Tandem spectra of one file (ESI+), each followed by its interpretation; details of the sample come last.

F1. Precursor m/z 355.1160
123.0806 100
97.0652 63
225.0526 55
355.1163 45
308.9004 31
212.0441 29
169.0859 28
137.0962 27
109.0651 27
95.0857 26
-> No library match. No formula scored well. By mass alone: 123.0806 C8H11O+, 109.0651 C7H9O+, 97.0652 C6H9O+, 95.0857 C7H11+. Retention 5.2 min.

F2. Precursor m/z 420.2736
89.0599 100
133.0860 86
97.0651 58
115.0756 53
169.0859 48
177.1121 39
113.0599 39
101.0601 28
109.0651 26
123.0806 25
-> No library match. Candidate ion formulas, none certain: C24H38NO5+ (93% of fragment height). By mass alone: 123.0806 C8H11O+, 115.0756 C6H11O2+, 113.0599 C6H9O2+, 109.0651 C7H9O+, 101.0601 C5H9O2+, 97.0651 C6H9O+, 89.0599 C4H9O2+. Commonly read as 89.0599 (polyethylene glycol unit), though other structures fit. Retention 4.3 min.

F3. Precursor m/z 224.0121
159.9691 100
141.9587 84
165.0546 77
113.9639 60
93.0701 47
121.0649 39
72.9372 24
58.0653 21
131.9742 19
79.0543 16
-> Likely inorganic or metal-containing ion. Retention 1.2 min.

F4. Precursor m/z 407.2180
142.0863 100 C7H12NO2+
137.0596 97 C8H9O2+
305.1862 77 C17H25N2O3+
169.1333 42 C9H17N2O+
407.2173 40 C21H31N2O6+ (precursor)
124.0759 23 C7H10NO+
389.2084 19 C21H29N2O5+ (loss of H2O)
129.1022 18 C6H13N2O+
152.1073 17 C9H14NO+
265.1553 13 C14H21N2O3+
-> Tentative composition C21H31N2O6+. Retention 3.1 min.

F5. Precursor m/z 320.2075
113.0600 100 C6H9O2+
97.0652 23 C6H9O+
123.0806 17 C8H11O+
101.0601 15 C5H9O2+
159.0654 14 C7H11O4+
99.0443 13 C5H7O2+
127.0754 13 C7H11O2+
139.0753 13 C8H11O2+
111.0809 12 C7H11O+
71.0491 10 C4H7O+
-> Tentative composition C15H30NO6+. Retention 4.0 min.

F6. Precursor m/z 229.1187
211.1262 100
183.1130 94 C9H15N2O2+ (loss of CH2O2)
72.0808 63 C4H10N+
84.0446 59 C4H6NO+
118.0865 58 C5H12NO2+
169.0858 24 C9H13O3+ (loss of CH4N2O)
229.1185 17 C10H17N2O4+ (precursor)
131.0704 16 C6H11O3+ (loss of C4H6N2O)
109.0652 14 C7H9O+
123.0806 12 C8H11O+
-> C10H17N2O4+; most likely C10H16N2O4 as [M+H]+. No structure assigned. Likely class: Carboxylic acids and derivatives. Retention 2.7 min.
Structure candidates, most likely first: 0.20 Pyroglutamylvaline, CC(C)C(NC(=O)C1CCC(=O)N1)C(=O)O as [M+H]+ | 0.06 H-glu-val-oh, CC(C)C(NC(=O)C(N)CCC(=O)O)C(=O)O as [M+H-H2O]+ | 0.74 something else

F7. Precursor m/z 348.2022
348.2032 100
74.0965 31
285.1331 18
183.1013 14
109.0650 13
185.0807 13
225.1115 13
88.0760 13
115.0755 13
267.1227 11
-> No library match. Candidate ion formulas, none certain: C16H30NO7+ (82% of fragment height). If C16H30NO7+: assigned ions: 285.1331 C14H21O6+, 267.1227 C14H19O5+, 185.0807 C9H13O4+, 183.1013 C10H15O3+, 115.0755 C6H11O2+, 109.0650 C7H9O+. Retention 2.9 min.

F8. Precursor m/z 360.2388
74.0965 100
169.0859 55 C9H13O3+
97.0651 54 C6H9O+
109.0651 42 C7H9O+
123.0805 41 C8H11O+
99.0444 37 C5H7O2+
101.0601 33 C5H9O2+
113.0599 27 C6H9O2+
139.0751 24 C8H11O2+
325.1649 21
-> Tentative composition C18H34NO6+. Retention 4.6 min.

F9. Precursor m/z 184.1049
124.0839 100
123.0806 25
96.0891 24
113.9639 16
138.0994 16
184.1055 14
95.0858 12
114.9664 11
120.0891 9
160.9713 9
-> Tentative composition C10H15O3+. The selected precursor is its M+1 isotope peak. Retention 2.8 min.

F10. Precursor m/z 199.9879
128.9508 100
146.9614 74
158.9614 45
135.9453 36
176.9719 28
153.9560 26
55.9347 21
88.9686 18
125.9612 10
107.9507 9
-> Likely inorganic or metal-containing ion. Retention 3.8 min.

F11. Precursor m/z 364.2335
115.0756 100 C6H11O2+
169.0859 87 C9H13O3+
185.0809 86 C9H13O4+
97.0651 85 C6H9O+
101.0601 57 C5H9O2+
123.0805 55 C8H11O+
109.0651 40 C7H9O+
364.2375 36 C17H34NO7+ (precursor)
167.0702 35 C9H11O3+
125.0600 23 C7H9O2+
-> C17H34NO7+; most likely C17H30O7 as [M+NH4]+. No structure assigned. Retention 3.4 min.

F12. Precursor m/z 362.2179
97.0651 100 C6H9O+
169.0860 84 C9H13O3+
115.0756 70 C6H11O2+
155.1067 64 C9H15O2+
345.1542 56
74.0965 56
109.0651 47 C7H9O+
113.0600 47 C6H9O2+
123.0805 42 C8H11O+
95.0858 39 C7H11+
-> Tentative composition C17H32NO7+. Retention 4.1 min.

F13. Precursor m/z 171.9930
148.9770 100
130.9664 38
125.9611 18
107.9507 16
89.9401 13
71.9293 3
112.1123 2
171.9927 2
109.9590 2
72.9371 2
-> Likely inorganic or metal-containing ion. Retention 2.3 min.

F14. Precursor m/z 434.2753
169.0860 100 C9H13O3+
434.2776 45 C21H40NO8+ (precursor)
109.0652 29 C7H9O+
123.0801 18 C8H11O+
97.0653 17 C6H9O+
115.0753 17 C6H11O2+
74.0966 17
101.0599 17 C5H9O2+
183.1015 17 C10H15O3+
227.1273 15 C12H19O4+
-> C21H40NO8+; most likely C21H36O8 as [M+NH4]+. No structure assigned. Retention 3.8 min.

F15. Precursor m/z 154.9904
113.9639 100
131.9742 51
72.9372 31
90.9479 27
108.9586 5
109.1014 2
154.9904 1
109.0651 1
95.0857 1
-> Likely inorganic or metal-containing ion. Retention 0.1 min.

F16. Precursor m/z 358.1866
169.0859 100 C9H13O3+
74.0965 66 C4H12N+
199.0964 34 C10H15O4+
109.0650 30 C7H9O+
113.0598 27 C6H9O2+
325.1646 24
123.0805 23 C8H11O+
97.0650 22 C6H9O+
101.0601 21 C5H9O2+
297.1699 20 C16H25O5+ (loss of CH3NO2)
-> Tentative composition C17H28NO7+. Retention 4.1 min.

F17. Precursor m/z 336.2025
113.0599 100 C6H9O2+
97.0651 98 C6H9O+
99.0443 72 C5H7O2+
101.0600 33 C5H9O2+
123.0806 32 C8H11O+
115.0756 30 C6H11O2+
95.0859 21 C7H11+
69.0699 18 C5H9+
55.0546 15 C4H7+
111.0807 15 C7H11O+
-> C15H30NO7+; most likely C15H26O7 as [M+NH4]+. No structure assigned. Retention 4.7 min.

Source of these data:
Organism listed for the study: Cyanobacteria
Mass spectrometer: Q Exactive
Study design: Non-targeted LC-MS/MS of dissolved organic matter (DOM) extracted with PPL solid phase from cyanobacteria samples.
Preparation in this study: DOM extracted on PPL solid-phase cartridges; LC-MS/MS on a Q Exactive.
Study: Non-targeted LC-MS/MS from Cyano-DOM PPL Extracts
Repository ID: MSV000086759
